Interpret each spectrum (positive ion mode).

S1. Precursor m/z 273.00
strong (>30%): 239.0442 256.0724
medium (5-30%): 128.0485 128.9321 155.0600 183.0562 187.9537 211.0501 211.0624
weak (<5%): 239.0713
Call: Likely inorganic or metal-containing ion. A better scan would help confirm this. The spectrum may be mixed. It comes off at 3.9 min.

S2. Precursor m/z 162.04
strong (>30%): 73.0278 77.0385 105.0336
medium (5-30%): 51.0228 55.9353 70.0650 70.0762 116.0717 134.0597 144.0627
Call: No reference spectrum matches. No confident formula. It comes off at 4.7 min.

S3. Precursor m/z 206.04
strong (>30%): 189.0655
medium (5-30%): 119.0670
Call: Likely inorganic or metal-containing ion. A better scan would help confirm this. It comes off at 4.6 min.

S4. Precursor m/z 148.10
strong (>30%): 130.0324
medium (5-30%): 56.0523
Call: Likely inorganic or metal-containing ion. A better scan would help confirm this. It comes off at 4.1 min.

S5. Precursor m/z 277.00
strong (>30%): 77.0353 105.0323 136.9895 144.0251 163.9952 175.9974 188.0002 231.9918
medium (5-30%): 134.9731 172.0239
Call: Likely inorganic or metal-containing ion. A better scan would help confirm this. It comes off at 4.7 min.

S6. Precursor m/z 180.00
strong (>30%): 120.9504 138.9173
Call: Likely inorganic or metal-containing ion. A better scan would help confirm this. It comes off at 4.6 min.

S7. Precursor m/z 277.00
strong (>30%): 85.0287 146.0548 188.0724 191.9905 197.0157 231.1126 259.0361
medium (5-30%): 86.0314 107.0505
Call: Likely inorganic or metal-containing ion. A better scan would help confirm this. It comes off at 4.0 min.

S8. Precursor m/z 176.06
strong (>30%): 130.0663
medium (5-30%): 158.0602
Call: Likely inorganic or metal-containing ion. A better scan would help confirm this. It comes off at 4.1 min.

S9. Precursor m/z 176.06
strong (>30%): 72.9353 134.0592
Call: Likely inorganic or metal-containing ion. A better scan would help confirm this. It comes off at 4.8 min.

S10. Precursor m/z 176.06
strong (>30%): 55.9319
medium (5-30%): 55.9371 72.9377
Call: Likely inorganic or metal-containing ion. A better scan would help confirm this. It comes off at 3.9 min.

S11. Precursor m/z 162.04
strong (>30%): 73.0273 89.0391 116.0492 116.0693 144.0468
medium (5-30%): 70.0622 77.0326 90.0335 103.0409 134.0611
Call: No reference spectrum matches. No confident formula. It comes off at 4.3 min.

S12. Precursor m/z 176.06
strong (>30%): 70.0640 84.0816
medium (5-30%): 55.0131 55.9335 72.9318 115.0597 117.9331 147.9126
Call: Likely inorganic or metal-containing ion. A better scan would help confirm this. It comes off at 4.4 min.

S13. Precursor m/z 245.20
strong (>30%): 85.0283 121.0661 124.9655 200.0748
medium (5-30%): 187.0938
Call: Likely inorganic or metal-containing ion. A better scan would help confirm this. It comes off at 4.1 min.

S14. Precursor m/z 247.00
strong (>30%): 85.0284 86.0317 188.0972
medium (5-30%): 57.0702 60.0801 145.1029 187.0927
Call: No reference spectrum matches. No confident formula. By mass alone: 85.0284 C4H5O2+. It comes off at 4.7 min.

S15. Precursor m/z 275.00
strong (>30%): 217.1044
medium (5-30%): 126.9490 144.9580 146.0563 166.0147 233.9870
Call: Likely inorganic or metal-containing ion. A better scan would help confirm this. It comes off at 3.9 min.

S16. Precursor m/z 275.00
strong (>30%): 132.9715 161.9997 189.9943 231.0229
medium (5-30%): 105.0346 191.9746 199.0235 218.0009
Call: Likely inorganic or metal-containing ion. A better scan would help confirm this. It comes off at 4.7 min.

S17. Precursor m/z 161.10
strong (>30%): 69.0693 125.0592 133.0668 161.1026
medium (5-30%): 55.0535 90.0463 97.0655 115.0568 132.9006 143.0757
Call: Likely inorganic or metal-containing ion. A better scan would help confirm this. It comes off at 4.7 min.

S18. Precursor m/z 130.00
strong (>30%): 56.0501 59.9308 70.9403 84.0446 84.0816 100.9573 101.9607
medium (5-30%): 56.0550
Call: Likely inorganic or metal-containing ion. A better scan would help confirm this. It comes off at 4.3 min.

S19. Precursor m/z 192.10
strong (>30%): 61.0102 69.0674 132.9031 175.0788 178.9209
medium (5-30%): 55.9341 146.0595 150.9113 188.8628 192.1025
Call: Likely inorganic or metal-containing ion. A better scan would help confirm this. It comes off at 4.6 min.

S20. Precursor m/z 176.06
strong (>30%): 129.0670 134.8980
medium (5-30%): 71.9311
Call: Likely inorganic or metal-containing ion. A better scan would help confirm this. It comes off at 4.4 min.

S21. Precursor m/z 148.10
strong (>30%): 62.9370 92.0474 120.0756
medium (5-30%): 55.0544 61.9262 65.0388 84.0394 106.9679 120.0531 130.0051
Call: Likely inorganic or metal-containing ion. A better scan would help confirm this. It comes off at 4.0 min.

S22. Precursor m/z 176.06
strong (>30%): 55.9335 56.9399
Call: Likely inorganic or metal-containing ion. A better scan would help confirm this. It comes off at 4.7 min.

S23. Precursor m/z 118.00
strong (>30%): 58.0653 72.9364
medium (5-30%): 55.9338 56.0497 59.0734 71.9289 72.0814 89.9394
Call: Likely inorganic or metal-containing ion. It comes off at 4.6 min.

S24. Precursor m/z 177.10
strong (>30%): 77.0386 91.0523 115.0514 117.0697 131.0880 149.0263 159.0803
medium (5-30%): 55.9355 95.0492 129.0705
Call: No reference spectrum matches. No confident formula. By mass alone: 95.0492 C6H7O+. It comes off at 3.8 min.

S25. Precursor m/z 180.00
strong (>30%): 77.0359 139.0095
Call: Likely inorganic or metal-containing ion. A better scan would help confirm this. It comes off at 4.3 min.

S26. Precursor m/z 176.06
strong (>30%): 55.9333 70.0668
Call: Likely inorganic or metal-containing ion. A better scan would help confirm this. It comes off at 4.6 min.

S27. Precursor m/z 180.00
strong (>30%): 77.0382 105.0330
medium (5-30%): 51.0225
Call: Likely inorganic or metal-containing ion. A better scan would help confirm this. The spectrum may be mixed. It comes off at 4.7 min.

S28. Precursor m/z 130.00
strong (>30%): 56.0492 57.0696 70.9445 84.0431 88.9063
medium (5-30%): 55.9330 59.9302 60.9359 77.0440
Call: Likely inorganic or metal-containing ion. A better scan would help confirm this. It comes off at 4.6 min.

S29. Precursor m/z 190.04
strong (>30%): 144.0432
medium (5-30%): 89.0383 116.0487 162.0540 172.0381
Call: Likely inorganic or metal-containing ion. A better scan would help confirm this. It comes off at 4.1 min.

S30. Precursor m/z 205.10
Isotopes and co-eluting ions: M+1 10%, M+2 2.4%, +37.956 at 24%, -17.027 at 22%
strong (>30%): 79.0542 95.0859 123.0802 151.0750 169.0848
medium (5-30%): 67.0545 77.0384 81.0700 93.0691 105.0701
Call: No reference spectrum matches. No confident formula. By mass alone: 105.0701 C8H9+, 95.0859 C7H11+, 81.0700 C6H9+, 79.0542 C6H7+, 77.0384 C6H5+, 67.0545 C5H7+. It comes off at 4.1 min.

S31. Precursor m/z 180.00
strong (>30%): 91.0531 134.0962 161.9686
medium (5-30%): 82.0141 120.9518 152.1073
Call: Likely inorganic or metal-containing ion. A better scan would help confirm this. It comes off at 4.0 min.

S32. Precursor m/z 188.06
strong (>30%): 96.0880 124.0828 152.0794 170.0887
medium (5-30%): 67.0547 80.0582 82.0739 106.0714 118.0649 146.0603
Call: Likely inorganic or metal-containing ion. A better scan would help confirm this. It comes off at 4.2 min.

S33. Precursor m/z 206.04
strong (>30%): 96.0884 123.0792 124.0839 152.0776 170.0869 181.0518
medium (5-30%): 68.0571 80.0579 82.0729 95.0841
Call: Likely siloxane background ion. A better scan would help confirm this. It comes off at 4.2 min.

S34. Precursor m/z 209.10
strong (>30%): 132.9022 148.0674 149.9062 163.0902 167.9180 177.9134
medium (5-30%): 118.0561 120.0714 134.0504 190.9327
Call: Likely inorganic or metal-containing ion. A better scan would help confirm this. It comes off at 4.7 min.

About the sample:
Sample origin: Mus musculus
Instrument: ABI Sciex 5600 TripleTOF
Sample: treatment: none (chow diet); material: serum; genotype: wild type; chromatography: Reversed phase; ACQUITY UPLC BEH C18 (100 x 2.1mm,1.7um)
Data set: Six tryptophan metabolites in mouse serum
